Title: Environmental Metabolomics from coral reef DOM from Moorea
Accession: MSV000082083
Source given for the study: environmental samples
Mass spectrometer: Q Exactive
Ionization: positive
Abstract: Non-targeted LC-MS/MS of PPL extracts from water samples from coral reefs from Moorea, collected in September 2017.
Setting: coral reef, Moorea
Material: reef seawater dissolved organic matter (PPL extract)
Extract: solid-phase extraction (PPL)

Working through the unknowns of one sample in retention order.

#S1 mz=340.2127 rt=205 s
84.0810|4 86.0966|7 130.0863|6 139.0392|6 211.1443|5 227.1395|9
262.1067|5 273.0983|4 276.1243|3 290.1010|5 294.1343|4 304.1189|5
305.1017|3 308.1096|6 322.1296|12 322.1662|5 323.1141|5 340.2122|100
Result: Ion formula probably C18H30NO5+. A better scan would help confirm this.

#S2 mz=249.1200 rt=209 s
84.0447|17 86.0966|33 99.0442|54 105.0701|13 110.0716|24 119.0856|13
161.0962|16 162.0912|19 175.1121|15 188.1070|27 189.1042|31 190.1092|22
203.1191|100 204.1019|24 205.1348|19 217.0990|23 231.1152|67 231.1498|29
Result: By mass alone: 119.0856 C9H11+, 110.0716 C5H8N3+, 105.0701 C8H9+, 99.0442 C5H7O2+, 86.0966 C5H12N+, 84.0447 C4H6NO+.

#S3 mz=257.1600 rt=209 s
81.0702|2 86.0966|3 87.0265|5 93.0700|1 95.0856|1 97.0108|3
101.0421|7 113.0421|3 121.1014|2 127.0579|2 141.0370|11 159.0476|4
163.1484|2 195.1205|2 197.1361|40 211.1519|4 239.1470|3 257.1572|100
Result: Ion formula probably C14H25O2S+. (p = 0.77).
Peak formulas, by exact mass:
  87.0265 C4H7S+
  97.0108 C5H5S+
  101.0421 C5H9S+
  113.0421 C6H9S+
  121.1014 C9H13+
  127.0579 C7H11S+
  141.0370 C7H9OS+
  159.0476 C7H11O2S+ (loss of C7H14)
  163.1484 C12H19+ (loss of C2H6O2S)
  195.1205 C12H19S+ (loss of C2H6O2)
  197.1361 C12H21S+ (loss of C2H4O2)
  211.1519 C13H23S+ (loss of CH2O2)
  239.1470 C14H23OS+ (loss of H2O)
  257.1572 C14H25O2S+ precursor

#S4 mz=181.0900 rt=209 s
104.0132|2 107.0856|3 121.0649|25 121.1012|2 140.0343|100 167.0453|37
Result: Not annotated.

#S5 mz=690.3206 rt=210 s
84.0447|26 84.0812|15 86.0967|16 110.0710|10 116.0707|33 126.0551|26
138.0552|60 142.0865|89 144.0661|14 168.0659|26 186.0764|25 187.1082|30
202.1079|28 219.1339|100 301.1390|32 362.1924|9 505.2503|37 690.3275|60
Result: Candidate ion formulas, none certain: C29H48N5O14+ (score 0.10, explains 94%). By mass alone: 168.0659 C8H10NO3+, 144.0661 C6H10NO3+, 142.0865 C7H12NO2+, 138.0552 C7H8NO2+, 126.0551 C6H8NO2+, 116.0707 C5H10NO2+, 110.0710 C5H8N3+, 86.0967 C5H12N+, 84.0812 C5H10N+, 84.0447 C4H6NO+.

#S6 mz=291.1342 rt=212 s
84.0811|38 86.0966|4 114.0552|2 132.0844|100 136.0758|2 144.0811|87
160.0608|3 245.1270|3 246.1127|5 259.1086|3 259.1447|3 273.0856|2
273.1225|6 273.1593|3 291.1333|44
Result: Composition C15H19N2O4+; not identified further. (p = 1.00).
Peak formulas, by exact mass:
  84.0811 C5H10N+
  144.0811 C10H10N+
  246.1127 C14H16NO3+ (loss of CH3NO)
  291.1333 C15H19N2O4+ precursor

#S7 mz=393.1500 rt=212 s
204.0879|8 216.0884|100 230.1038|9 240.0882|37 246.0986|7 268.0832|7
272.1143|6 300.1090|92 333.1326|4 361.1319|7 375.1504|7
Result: Unassigned.

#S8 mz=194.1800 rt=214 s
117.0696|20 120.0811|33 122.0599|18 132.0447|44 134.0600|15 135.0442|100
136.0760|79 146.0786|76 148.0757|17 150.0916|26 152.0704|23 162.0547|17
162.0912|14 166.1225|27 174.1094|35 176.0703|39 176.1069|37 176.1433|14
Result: Not annotated.

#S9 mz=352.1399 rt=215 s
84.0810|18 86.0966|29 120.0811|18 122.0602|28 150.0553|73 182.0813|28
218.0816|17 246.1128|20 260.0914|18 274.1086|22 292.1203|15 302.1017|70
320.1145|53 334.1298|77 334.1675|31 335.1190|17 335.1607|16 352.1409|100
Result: C17H22NO7+; most likely C17H21NO7 as [M+H]+. No structure assigned. (p = 0.84).
Peak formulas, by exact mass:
  84.0810 C5H10N+
  86.0966 C5H12N+
  120.0811 C8H10N+
  122.0602 C7H8NO+
  150.0553 C8H8NO2+
  182.0813 C9H12NO3+
  218.0816 C12H12NO3+
  246.1128 C14H16NO3+
  260.0914 C14H14NO4+ (loss of C3H8O3)
  274.1086 C15H16NO4+ (loss of C2H6O3)
  334.1298 C17H20NO6+ (loss of H2O)
  352.1409 C17H22NO7+ precursor

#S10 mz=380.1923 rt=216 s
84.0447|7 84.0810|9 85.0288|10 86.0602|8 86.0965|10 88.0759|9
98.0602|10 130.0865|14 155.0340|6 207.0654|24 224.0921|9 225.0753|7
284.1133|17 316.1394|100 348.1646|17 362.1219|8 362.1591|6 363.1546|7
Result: C16H30NO9+; most likely C16H29NO9 as [M+H]+. No structure assigned. (p = 0.86).
Peak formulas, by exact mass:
  84.0447 C4H6NO+
  84.0810 C5H10N+
  85.0288 C4H5O2+
  86.0602 C4H8NO+
  86.0965 C5H12N+
  88.0759 C4H10NO+
  98.0602 C5H8NO+
  130.0865 C6H12NO2+
  155.0340 C7H7O4+
  207.0654 C11H11O4+
  284.1133 C13H18NO6+ (loss of C3H12O3)
  316.1394 C14H22NO7+ (loss of C2H8O2)

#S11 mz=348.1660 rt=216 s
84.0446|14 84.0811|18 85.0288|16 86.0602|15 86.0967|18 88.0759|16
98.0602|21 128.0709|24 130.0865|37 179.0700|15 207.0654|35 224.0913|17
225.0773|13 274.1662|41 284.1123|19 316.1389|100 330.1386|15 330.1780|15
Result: Ion formula probably C15H26NO8+. (p = 0.89).
Peak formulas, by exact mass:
  84.0446 C4H6NO+
  84.0811 C5H10N+
  85.0288 C4H5O2+
  86.0602 C4H8NO+
  86.0967 C5H12N+
  88.0759 C4H10NO+
  98.0602 C5H8NO+
  128.0709 C6H10NO2+
  130.0865 C6H12NO2+
  179.0700 C10H11O3+
  274.1662 C13H24NO5+ (loss of C2H2O3)
  284.1123 C13H18NO6+ (loss of C2H8O2)
  316.1389 C14H22NO7+ (loss of CH4O)

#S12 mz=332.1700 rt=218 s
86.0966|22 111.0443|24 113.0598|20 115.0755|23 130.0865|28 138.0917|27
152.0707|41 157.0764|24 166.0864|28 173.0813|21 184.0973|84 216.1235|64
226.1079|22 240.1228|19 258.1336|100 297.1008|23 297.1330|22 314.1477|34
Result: Candidate ion formulas, none certain: C15H26NO7+ (score 0.52, explains 86%). If C15H26NO7+: fragments: 297.1330 C15H21O6+, 258.1336 C12H20NO5+, 240.1228 C12H18NO4+, 226.1079 C11H16NO4+, 216.1235 C10H18NO4+, 184.0973 C9H14NO3+, 173.0813 C8H13O4+, 166.0864 C9H12NO2+, 152.0707 C8H10NO2+, 115.0755 C6H11O2+, 113.0598 C6H9O2+, 111.0443 C6H7O2+. Mass differences fit H2O + NH3 to 297.1330.

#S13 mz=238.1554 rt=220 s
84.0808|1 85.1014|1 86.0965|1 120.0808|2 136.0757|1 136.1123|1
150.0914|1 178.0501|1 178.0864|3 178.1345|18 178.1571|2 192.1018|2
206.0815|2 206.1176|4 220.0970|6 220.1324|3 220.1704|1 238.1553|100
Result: Ion formula probably C12H20N3O2+. Another ion of the same compound would help confirm this. (p = 0.78).
Peak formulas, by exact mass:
  84.0808 C5H10N+
  85.1014 C6H13+
  86.0965 C5H12N+
  120.0808 C8H10N+
  136.0757 C8H10NO+
  136.1123 C9H14N+
  150.0914 C9H12NO+ (loss of C3H8N2O)
  178.0864 C10H12NO2+ (loss of C2H8N2)
  178.1345 C10H16N3+ (loss of C2H4O2)
  192.1018 C11H14NO2+ (loss of CH6N2)
  238.1553 C12H20N3O2+ precursor

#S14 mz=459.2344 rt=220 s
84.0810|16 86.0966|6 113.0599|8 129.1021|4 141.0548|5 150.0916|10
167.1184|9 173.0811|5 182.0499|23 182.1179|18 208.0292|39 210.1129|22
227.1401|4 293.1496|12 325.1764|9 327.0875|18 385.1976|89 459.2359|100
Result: By mass alone: 173.0811 C8H13O4+, 167.1184 C9H15N2O+, 150.0916 C9H12NO+, 141.0548 C7H9O3+, 113.0599 C6H9O2+, 86.0966 C5H12N+, 84.0810 C5H10N+.

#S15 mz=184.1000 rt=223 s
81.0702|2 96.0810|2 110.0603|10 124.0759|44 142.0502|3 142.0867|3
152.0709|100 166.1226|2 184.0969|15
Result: C9H14NO3+; most likely C9H13NO3 as [M+H]+. No structure assigned. (p = 0.86).
Peak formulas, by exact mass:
  110.0603 C6H8NO+ (loss of C3H6O2)
  124.0759 C7H10NO+ (loss of C2H4O2)
  152.0709 C8H10NO2+ (loss of CH4O)
  184.0969 C9H14NO3+ precursor
Structure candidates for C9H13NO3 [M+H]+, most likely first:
  0.15 Ginkgotoxin, COCc1c(CO)cnc(C)c1O
  0.06 methyl 3-(1-methyl-5-oxo-2H-pyrrol-4-yl)propanoate, COC(=O)CCC1=CCN(C)C1=O
  0.05 3-hydroxy-2-(methoxymethyl)-1,6-dimethylpyridin-4-one, COCc1c(O)c(=O)cc(C)n1C
  0.03 3-acetyl-5-methoxy-4,5-dimethyl-1H-pyrrol-2-one, COC1(C)NC(=O)C(C(C)=O)=C1C
  0.03 COC(=O)C1CC2NC1CCC2=O
  0.68 not listed
